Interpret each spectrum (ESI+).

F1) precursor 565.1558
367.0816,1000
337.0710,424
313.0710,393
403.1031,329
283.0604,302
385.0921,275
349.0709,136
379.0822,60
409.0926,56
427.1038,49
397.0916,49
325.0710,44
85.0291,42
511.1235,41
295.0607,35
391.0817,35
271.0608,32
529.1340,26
[M+H]+ of C26H28O14; a weak lead is O=c1cc(-c2ccc(O)cc2)oc2cc(OC3OC(CO)C(O)C(O)C3O)c(C3OCC(O)C(O)C3O)c(O)c12 or something close to it. Likely class: Flavonoids. Estimated probability 0.52. RT = 4.4 min.
Fragment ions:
- 511.1235: C26H23O11+ (3 H2O lost)
- 427.1038: C22H19O9+ (C4H10O5 lost)
- 403.1031: C20H19O9+ (C6H10O5 lost)
- 397.0916: C21H17O8+ (C5H12O6 lost)
- 385.0921: C20H17O8+ (C6H12O6 lost)
- 367.0816: C20H15O7+ (C6H14O7 lost)
- 337.0710: C19H13O6+
- 325.0710: C18H13O6+
- 313.0710: C17H13O6+
- 283.0604: C16H11O5+
- 85.0291: C4H5O2+

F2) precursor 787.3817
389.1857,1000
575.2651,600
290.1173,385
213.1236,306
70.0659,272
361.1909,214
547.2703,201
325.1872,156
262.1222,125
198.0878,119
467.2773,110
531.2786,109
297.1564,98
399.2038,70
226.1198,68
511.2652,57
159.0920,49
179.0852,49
Best ion formula, uncertain: C37H55N8O9S+. Estimated probability 0.58. RT = 4.4 min.
Fragment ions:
- 226.1198: C10H16N3O3+
- 198.0878: C8H12N3O3+
- 159.0920: C10H11N2+
- 70.0659: C4H8N+

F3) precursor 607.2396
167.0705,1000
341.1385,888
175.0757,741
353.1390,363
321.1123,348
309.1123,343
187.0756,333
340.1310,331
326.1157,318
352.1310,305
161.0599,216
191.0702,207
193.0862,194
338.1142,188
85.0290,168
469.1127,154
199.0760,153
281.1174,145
[M+H]+ of C30H38O13; a weak lead is Woorenoside II, COc1cc(C2Oc3c(OC)cc(C=CCOC4OC(CO)C(O)C(O)C4O)cc3C2COC(C)=O)cc(OC)c1OC or something close to it. Likely class: 2-arylbenzofuran flavonoids. Estimated probability 0.51. RT = 4.5 min.
Fragment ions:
- 353.1390: C21H21O5+
- 352.1310: C21H20O5+•
- 341.1385: C20H21O5+
- 340.1310: C20H20O5+•
- 338.1142: C20H18O5+•
- 326.1157: C19H18O5+•
- 321.1123: C20H17O4+
- 309.1123: C19H17O4+
- 281.1174: C18H17O3+
- 199.0760: C13H11O2+
- 193.0862: C11H13O3+
- 191.0702: C11H11O3+
- 187.0756: C12H11O2+
- 175.0757: C11H11O2+
- 167.0705: C9H11O3+
- 161.0599: C10H9O2+
- 85.0290: C4H5O2+

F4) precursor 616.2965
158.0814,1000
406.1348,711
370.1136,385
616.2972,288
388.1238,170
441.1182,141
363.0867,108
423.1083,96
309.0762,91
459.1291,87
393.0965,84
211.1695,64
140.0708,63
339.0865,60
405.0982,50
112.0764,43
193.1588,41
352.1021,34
Best ion formula, uncertain: C29H46NO13+. Estimated probability 0.76. RT = 4.5 min.
Fragment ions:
- 616.2972: precursor
- 406.1348: C16H24NO11+
- 388.1238: C16H22NO10+
- 370.1136: C16H20NO9+
- 309.0762: C18H13O5+
- 211.1695: C13H23O2+
- 193.1588: C13H21O+
- 158.0814: C7H12NO3+
- 140.0708: C7H10NO2+
- 112.0764: C6H10NO+

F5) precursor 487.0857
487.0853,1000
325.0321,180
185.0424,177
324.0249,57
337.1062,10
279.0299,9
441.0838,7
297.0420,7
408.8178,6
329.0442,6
[M+Na]+ of C21H20O12; a weak lead is Hyperoside, O=c1c(OC2OC(CO)C(O)C(O)C2O)c(-c2ccc(O)c(O)c2)oc2cc(O)cc(O)c12 or something close to it. Likely class: Flavonoids. Estimated probability 0.65. RT = 4.5 min.
Fragment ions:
- 487.0853: precursor
- 325.0321: C15H10NaO7+ (C6H10O5 lost)
- 324.0249: C15H9NaO7+•
- 185.0424: C6H10NaO5+
Structure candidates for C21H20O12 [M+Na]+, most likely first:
- 0.65 Hyperoside, O=c1c(OC2OC(CO)C(O)C(O)C2O)c(-c2ccc(O)c(O)c2)oc2cc(O)cc(O)c12
- 0.08 Isoquercitroside, O=c1c(OC2OC(C(O)CO)C(O)C2O)c(-c2ccc(O)c(O)c2)oc2cc(O)cc(O)c12
- 0.27 not listed

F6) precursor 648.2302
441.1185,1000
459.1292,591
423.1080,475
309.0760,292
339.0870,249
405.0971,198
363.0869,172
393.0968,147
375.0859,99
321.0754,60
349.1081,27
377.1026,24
Best ion formula, uncertain: C31H38NO14+. Estimated probability 0.53. RT = 4.5 min.
Fragment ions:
- 459.1292: C23H23O10+ (C8H15NO4 lost)
- 441.1185: C23H21O9+
- 423.1080: C23H19O8+
- 393.0968: C22H17O7+
- 363.0869: C21H15O6+
- 339.0870: C19H15O6+
- 321.0754: C19H13O5+
- 309.0760: C18H13O5+

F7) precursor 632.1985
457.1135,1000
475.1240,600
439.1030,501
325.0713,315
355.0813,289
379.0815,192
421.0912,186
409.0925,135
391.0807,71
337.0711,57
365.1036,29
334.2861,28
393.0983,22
Likely formula C30H30O14 ([M+NH4]+, ion C30H34NO14+). A better scan would help confirm this. Estimated probability 0.76. RT = 4.5 min.
Fragment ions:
- 475.1240: C23H23O11+ (C7H11NO3 lost)
- 457.1135: C23H21O10+ (C7H13NO4 lost)
- 439.1030: C23H19O9+ (C7H15NO5 lost)
- 421.0912: C23H17O8+
- 409.0925: C22H17O8+
- 391.0807: C22H15O7+
- 379.0815: C21H15O7+
- 355.0813: C19H15O7+
- 337.0711: C19H13O6+
- 325.0713: C18H13O6+
Structure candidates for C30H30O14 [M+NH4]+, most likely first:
- 0.05 O=C1CC(c2ccc(OC3OC(CO)C(O)C(O)C3O)c(O)c2)c2c(O)cc3c(c2O1)CC(O)C(c1ccc(O)c(O)c1)O3
- 0.05 Cinchonain Id 7-glucoside, O=C1CC(c2ccc(O)c(O)c2)c2c(OC3OC(CO)C(O)C(O)C3O)cc3c(c2O1)CC(O)C(c1ccc(O)c(O)c1)O3
- 0.90 not listed

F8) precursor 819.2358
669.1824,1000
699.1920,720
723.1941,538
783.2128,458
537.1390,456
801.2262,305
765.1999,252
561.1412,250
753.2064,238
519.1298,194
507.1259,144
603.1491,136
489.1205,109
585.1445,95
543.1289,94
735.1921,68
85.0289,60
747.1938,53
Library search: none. Formula: undetermined. Mass differences fit H2O to 801.2262, 2 H2O to 783.2128. Fragments with one fitting formula: 85.0289 C4H5O2+. RT = 4.6 min

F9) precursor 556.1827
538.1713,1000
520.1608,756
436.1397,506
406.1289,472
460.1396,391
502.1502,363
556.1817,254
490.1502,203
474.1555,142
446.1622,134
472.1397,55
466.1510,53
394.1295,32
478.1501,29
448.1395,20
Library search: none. Candidate ion formulas, none certain: C28H30NO11+ (score 0.77, explains 99%). The first would be C28H29NO11 as [M+H]+. If C28H30NO11+: assigned ions: 538.1713 C28H28NO10+, 520.1608 C28H26NO9+, 502.1502 C28H24NO8+, 490.1502 C27H24NO8+, 474.1555 C27H24NO7+, 472.1397 C27H22NO7+, 466.1510 C25H24NO8+, 460.1396 C26H22NO7+, 446.1622 C26H24NO6+, 436.1397 C24H22NO7+, 406.1289 C23H20NO6+. Mass differences fit H2O to 538.1713, 2 H2O to 520.1608, 3 H2O to 502.1502. RT = 4.7 min

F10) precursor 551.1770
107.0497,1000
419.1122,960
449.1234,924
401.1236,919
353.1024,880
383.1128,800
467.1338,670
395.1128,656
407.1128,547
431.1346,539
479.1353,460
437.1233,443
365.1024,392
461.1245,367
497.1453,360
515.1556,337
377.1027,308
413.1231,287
Likely formula C26H30O13 ([M+H]+, ion C26H31O13+). Estimated probability 0.89. RT = 4.7 min.
Fragment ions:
- 515.1556: C26H27O11+ (2 H2O lost)
- 497.1453: C26H25O10+ (3 H2O lost)
- 479.1353: C26H23O9+ (H8O4 lost)
- 467.1338: C25H23O9+ (CH8O4 lost)
- 461.1245: C26H21O8+ (H10O5 lost)
- 449.1234: C25H21O8+ (CH10O5 lost)
- 437.1233: C24H21O8+ (C2H10O5 lost)
- 431.1346: C22H23O9+ (C4H8O4 lost)
- 419.1122: C24H19O7+ (C2H12O6 lost)
- 413.1231: C22H21O8+ (C4H10O5 lost)
- 407.1128: C23H19O7+ (C3H12O6 lost)
- 401.1236: C21H21O8+ (C5H10O5 lost)
- 383.1128: C21H19O7+ (C5H12O6 lost)
- 353.1024: C20H17O6+ (C6H14O7 lost)
- 107.0497: C7H7O+

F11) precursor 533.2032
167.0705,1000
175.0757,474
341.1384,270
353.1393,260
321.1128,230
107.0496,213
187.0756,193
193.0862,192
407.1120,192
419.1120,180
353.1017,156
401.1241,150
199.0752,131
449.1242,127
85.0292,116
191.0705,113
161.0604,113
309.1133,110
[M+H-H2O]+ of C27H34O12; a weak lead is COc1cc(C2Oc3c(OC)cc(C=CCO)cc3C2COC2OC(CO)C(O)C(O)C2O)cc(OC)c1O or something close to it. Likely class: 2-arylbenzofuran flavonoids. Estimated probability 0.51. RT = 4.7 min.
Fragment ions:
- 449.1242: C25H21O8+ (C2H12O3 lost)
- 419.1120: C24H19O7+ (C3H14O4 lost)
- 401.1241: C21H21O8+ (C6H12O3 lost)
- 353.1393: C21H21O5+ (C6H12O6 lost)
- 353.1017: C20H17O6+ (C7H16O5 lost)
- 341.1384: C20H21O5+ (C7H12O6 lost)
- 321.1128: C20H17O4+
- 309.1133: C19H17O4+
- 199.0752: C13H11O2+
- 193.0862: C11H13O3+
- 191.0705: C11H11O3+
- 187.0756: C12H11O2+
- 175.0757: C11H11O2+
- 167.0705: C9H11O3+
- 161.0604: C10H9O2+
- 107.0496: C7H7O+
- 85.0292: C4H5O2+

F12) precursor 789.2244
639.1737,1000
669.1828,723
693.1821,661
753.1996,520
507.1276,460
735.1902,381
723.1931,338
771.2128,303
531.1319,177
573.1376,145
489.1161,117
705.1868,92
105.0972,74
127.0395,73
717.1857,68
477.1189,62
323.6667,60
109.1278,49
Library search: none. Formula: undetermined. Mass differences fit H2O to 771.2128. Fragments with one fitting formula: 127.0395 C6H7O3+. RT = 4.7 min

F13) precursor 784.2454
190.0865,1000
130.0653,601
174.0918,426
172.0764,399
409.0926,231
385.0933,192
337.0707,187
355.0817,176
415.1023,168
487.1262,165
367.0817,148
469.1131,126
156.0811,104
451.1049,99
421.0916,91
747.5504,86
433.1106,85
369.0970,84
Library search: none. Formula: undetermined. Fragments with one fitting formula: 156.0811 C11H10N+, 130.0653 C9H8N+. Often a marker: 130.0653 (indole methylene); isomers are possible. RT = 4.7 min

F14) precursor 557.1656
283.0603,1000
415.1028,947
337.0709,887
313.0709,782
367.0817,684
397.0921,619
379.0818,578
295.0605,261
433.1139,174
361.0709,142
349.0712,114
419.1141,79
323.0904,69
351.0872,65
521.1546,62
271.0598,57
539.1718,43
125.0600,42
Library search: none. Candidate ion formulas, none certain: C28H29O12+ (score 0.85, explains 93%). The first would be C28H28O12 as [M+H]+. If C28H29O12+: fragment formulas: 433.1139 C21H21O10+, 419.1141 C24H19O7+, 415.1028 C21H19O9+, 397.0921 C21H17O8+, 379.0818 C21H15O7+, 367.0817 C20H15O7+, 361.0709 C21H13O6+, 351.0872 C20H15O6+, 349.0712 C20H13O6+, 337.0709 C19H13O6+, 323.0904 C19H15O5+, 313.0709 C17H13O6+, 295.0605 C17H11O5+, 283.0603 C16H11O5+, 271.0598 C15H11O5+, 125.0600 C7H9O2+. RT = 4.7 min

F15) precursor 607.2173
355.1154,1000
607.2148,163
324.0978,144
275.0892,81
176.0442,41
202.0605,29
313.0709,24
Best ion formula, uncertain: C31H36NaO11+. A better scan would help confirm this. Estimated probability 0.85. RT = 4.7 min.
Fragment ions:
- 607.2148: precursor
- 355.1154: C18H20NaO6+
- 275.0892: C13H16NaO5+

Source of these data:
Source: Passiflora incarnata
MS platform: Orbitrap Fusion
Sample: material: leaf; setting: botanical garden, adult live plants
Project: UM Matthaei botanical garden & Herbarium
Keywords: Plant peptides
MassIVE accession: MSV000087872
